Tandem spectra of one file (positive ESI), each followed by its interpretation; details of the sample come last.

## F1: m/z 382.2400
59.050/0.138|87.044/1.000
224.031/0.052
Small ions: 87.044 C4H7O2+, 59.050 C3H7O+. Formula candidates: C21H36NO3S+ (57% of fragment height). RT = 454 s

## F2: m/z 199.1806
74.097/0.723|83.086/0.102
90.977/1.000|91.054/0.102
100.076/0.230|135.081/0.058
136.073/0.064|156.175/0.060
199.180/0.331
Ion C11H23N2O+, likely [M+H]+ of C11H22N2O; structure open. Likely class: Organic carbonic acids and derivatives. RT = 443 s.
Peaks:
199.180 = precursor
156.175 = C10H22N+ (HNCO lost)
100.076 = C5H10NO+ (C6H13N lost)
91.054 = C7H7+
83.086 = C6H11+
74.097 = C4H12N+
Candidates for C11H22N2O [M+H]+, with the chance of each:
3-cyclohexyl-1,1-diethylurea, CCN(CC)C(=O)NC1CCCCC1, p=37%
something else, p=63%

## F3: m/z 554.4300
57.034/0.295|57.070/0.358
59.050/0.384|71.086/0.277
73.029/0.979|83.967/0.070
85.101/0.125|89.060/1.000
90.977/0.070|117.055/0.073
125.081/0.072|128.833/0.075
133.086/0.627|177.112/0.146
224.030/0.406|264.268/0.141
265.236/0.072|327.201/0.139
Small ions: 133.086 C6H13O3+, 117.055 C5H9O3+, 89.060 C4H9O2+, 85.101 C6H13+, 73.029 C3H5O2+, 71.086 C5H11+, 59.050 C3H7O+, 57.070 C4H9+, 57.034 C3H5O+. RT = 442 s

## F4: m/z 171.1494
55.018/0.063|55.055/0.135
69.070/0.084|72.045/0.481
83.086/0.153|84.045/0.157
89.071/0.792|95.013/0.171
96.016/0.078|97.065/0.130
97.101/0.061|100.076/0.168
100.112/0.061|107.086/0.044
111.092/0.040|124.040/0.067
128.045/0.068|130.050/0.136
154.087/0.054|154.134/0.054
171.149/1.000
Tentatively 3-Cyclohexyl-1,1-dimethylurea, CN(C)C(=O)NC1CCCCC1 or a related isomer (C9H18N2O, [M+H]+). RT = 453 s.
Peaks:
171.149 = precursor
111.092 = C6H11N2+ (C3H8O lost)
107.086 = C8H11+ (CH8N2O lost)
100.112 = C6H14N+ (C3H5NO lost)
100.076 = C5H10NO+ (C4H9N lost)
97.101 = C7H13+ (C2H6N2O lost)
97.065 = C6H9O+ (C3H10N2 lost)
89.071 = C3H9N2O+ (C6H10 lost)
84.045 = C4H6NO+ (C5H13N lost)
83.086 = C6H11+ (C3H8N2O lost)
72.045 = C3H6NO+ (C6H13N lost)
69.070 = C5H9+
55.055 = C4H7+
55.018 = C3H3O+
Candidates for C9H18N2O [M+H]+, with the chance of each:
3-Cyclohexyl-1,1-dimethylurea, CN(C)C(=O)NC1CCCCC1, p=45%
something else, p=55%

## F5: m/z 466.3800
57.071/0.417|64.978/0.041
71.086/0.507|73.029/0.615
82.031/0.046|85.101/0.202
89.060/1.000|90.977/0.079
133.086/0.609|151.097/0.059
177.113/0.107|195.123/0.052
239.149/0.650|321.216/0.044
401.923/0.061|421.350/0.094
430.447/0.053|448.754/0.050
Small ions: 133.086 C6H13O3+, 89.060 C4H9O2+, 85.101 C6H13+, 73.029 C3H5O2+, 71.086 C5H11+, 57.071 C4H9+. RT = 441 s

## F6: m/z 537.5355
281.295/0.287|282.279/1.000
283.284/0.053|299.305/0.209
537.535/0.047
Tentatively N-[2-(hexadecanoylamino)ethyl]hexadecanamide, CCCCCCCCCCCCCCCC(=O)NCCNC(=O)CCCCCCCCCCCCCCC or a related isomer (C34H68N2O2, [M+H]+). Likely class: Fatty Acyls. RT = 447 s.
Peaks:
537.535 = precursor
299.305 = C18H39N2O+
282.279 = C18H36NO+
281.295 = C18H37N2+
Candidates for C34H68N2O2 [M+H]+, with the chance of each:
N-[2-(hexadecanoylamino)ethyl]hexadecanamide, CCCCCCCCCCCCCCCC(=O)NCCNC(=O)CCCCCCCCCCCCCCC, p=68%
something else, p=32%

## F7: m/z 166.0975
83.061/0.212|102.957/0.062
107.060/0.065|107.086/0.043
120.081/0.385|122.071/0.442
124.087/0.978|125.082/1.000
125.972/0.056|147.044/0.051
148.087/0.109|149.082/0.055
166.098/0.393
Ion C8H12N3O+, likely [M+H]+ of C8H11N3O; structure open. RT = 449 s.
Peaks:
166.098 = precursor
148.087 = C8H10N3+ (H2O lost)
124.087 = C6H10N3+ (C2H2O lost)
122.071 = C6H8N3+ (C2H4O lost)
107.060 = C6H7N2+ (C2H5NO lost)
83.061 = C4H7N2+ (C4H5NO lost)
Candidates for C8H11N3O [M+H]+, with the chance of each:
N-[(2-methylpyrimidin-4-yl)methyl]acetamide, CC(=O)NCc1ccnc(C)n1, p=5%
CC(=O)Cc1cnc(C)nc1N (in silico), p=5%
Cc1ncc(CCC=O)c(N)n1 (in silico), p=3%
something else, p=87%

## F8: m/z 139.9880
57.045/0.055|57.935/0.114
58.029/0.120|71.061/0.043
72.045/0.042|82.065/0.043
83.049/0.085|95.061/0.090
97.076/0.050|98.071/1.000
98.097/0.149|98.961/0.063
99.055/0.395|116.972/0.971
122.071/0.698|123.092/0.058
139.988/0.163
Likely inorganic or metal-containing ion. A better scan would help confirm this. RT = 448 s

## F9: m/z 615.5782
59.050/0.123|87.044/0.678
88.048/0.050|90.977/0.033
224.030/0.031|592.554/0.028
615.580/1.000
Likely inorganic or metal-containing ion. A better scan would help confirm this. RT = 452 s

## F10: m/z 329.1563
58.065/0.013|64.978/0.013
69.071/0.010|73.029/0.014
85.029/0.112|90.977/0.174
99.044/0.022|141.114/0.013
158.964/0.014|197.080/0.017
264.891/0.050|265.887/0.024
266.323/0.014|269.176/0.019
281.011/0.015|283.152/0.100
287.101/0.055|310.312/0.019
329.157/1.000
Ion formula probably C14H26NaO7+. Another ion of the same compound would help confirm this. RT = 436 s

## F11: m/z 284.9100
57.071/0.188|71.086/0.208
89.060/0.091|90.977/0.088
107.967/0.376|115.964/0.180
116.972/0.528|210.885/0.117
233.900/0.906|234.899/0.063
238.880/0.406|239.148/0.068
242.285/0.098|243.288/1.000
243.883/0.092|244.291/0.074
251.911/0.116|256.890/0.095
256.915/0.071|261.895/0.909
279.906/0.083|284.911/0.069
Likely inorganic or metal-containing ion. RT = 441 s

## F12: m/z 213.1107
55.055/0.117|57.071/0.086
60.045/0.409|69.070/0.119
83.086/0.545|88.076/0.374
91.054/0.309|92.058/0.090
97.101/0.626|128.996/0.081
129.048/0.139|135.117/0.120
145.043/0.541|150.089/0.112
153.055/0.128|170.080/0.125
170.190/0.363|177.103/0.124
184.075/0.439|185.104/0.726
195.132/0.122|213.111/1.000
Small ions: 153.055 C8H9O3+, 135.117 C10H15+, 97.101 C7H13+, 91.054 C7H7+, 88.076 C4H10NO+, 83.086 C6H11+, 69.070 C5H9+, 60.045 C2H6NO+, 57.071 C4H9+, 55.055 C4H7+. RT = 456 s

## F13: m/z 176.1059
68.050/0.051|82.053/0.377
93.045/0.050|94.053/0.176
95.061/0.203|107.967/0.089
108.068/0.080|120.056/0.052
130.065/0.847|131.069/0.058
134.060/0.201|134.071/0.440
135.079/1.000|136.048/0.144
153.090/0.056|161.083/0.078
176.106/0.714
Neutral losses: C3H6 to 134.060, C2H6O to 130.065. Small ions: 134.071 C7H8N3+, 130.065 C9H8N+, 120.056 C6H6N3+, 68.050 C4H6N+. RT = 457 s

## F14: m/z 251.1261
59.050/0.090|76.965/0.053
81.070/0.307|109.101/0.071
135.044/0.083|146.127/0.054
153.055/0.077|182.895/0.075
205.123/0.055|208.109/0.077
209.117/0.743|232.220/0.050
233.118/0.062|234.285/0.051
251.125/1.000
Small ions: 109.101 C8H13+, 81.070 C6H9+, 59.050 C3H7O+. RT = 449 s

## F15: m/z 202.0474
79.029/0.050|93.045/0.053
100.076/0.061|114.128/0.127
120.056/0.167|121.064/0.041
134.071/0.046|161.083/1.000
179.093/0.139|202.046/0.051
Ion formula probably C9H9NNaO3+. Some main peaks are unassigned, so the spectrum may be mixed. RT = 453 s

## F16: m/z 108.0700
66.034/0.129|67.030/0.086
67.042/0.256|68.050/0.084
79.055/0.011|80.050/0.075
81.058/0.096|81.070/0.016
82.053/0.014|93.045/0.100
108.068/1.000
Small ions: 93.045 C5H5N2+, 80.050 C5H6N+, 68.050 C4H6N+, 67.030 C3H3N2+, 66.034 C4H4N+. RT = 458 s

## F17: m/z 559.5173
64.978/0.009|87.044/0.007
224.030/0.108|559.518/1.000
Ion formula C34H68N2NaO2+; adduct and structure open. Another ion of the same compound would help confirm this. RT = 452 s

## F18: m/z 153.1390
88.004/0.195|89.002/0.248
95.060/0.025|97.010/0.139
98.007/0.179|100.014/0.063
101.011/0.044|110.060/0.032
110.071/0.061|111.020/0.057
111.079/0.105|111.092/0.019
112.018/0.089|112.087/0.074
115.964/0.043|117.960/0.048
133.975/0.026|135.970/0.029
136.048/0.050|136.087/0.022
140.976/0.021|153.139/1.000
Ion formula probably C9H17N2+. A better scan would help confirm this. RT = 446 s

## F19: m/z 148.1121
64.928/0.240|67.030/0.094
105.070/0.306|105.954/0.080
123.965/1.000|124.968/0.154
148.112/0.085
Ion formula probably C10H14N+. The call may need more than this one scan. Some main peaks are unassigned, so the spectrum may be mixed. RT = 447 s

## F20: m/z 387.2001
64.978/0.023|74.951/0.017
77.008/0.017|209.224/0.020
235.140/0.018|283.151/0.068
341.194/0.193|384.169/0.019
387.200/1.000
Ion C17H32NaO8+, likely [M+Na]+ of C17H32O8; structure open. Another ion of the same compound would help confirm this. RT = 451 s.
Peaks:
387.200 = precursor
341.194 = C16H30NaO6+ (CH2O2 lost)
283.151 = C13H24NaO5+

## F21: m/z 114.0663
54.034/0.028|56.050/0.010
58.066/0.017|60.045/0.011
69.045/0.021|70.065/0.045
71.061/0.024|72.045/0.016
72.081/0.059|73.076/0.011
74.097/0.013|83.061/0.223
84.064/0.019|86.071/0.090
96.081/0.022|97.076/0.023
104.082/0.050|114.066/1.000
Ion C4H8N3O+, likely [M+H]+ of C4H7N3O; structure open. RT = 450 s

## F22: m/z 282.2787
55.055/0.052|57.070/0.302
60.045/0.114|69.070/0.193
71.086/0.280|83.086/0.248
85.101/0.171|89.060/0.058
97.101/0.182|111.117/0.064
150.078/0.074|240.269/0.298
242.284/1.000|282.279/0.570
Ion formula probably C18H36NO+. RT = 446 s.
Peaks:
282.279 = precursor
240.269 = C16H34N+ (C2H2O lost)
111.117 = C8H15+
97.101 = C7H13+
85.101 = C6H13+
83.086 = C6H11+
71.086 = C5H11+
69.070 = C5H9+
60.045 = C2H6NO+
57.070 = C4H9+
55.055 = C4H7+
Candidates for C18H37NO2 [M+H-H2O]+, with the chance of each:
N-[(2S,3R)-3-hydroxyhexadecan-2-yl]acetamide, CCCCCCCCCCCCCC(O)C(C)NC(C)=O, p=13%
N-(16-hydroxyhexadecyl)acetamide, CC(=O)NCCCCCCCCCCCCCCCCO, p=5%
N-(1-hydroxyhexadecan-2-yl)acetamide, CCCCCCCCCCCCCCC(CO)NC(C)=O, p=3%
something else, p=79%

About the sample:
Source: Homo sapiens
Acquired on: Q Exactive
Study design: Metabolomics of human urine, feces and swabs of skin, oral, nasal, anal and vaginal sites from women living along an urbanization gradient, from jungle villages to the city. The design compares rural and urban living within each body site.
Preparation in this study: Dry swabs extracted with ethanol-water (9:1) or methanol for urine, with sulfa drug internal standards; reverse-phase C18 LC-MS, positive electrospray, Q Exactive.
This injection: method: C18 positive ESI, Q Exactive; clinical group: healthy; extract: methanol; material: urine
Dataset: Amerindians UrbanizationGradient
Keywords: feces, urine, skin, urban
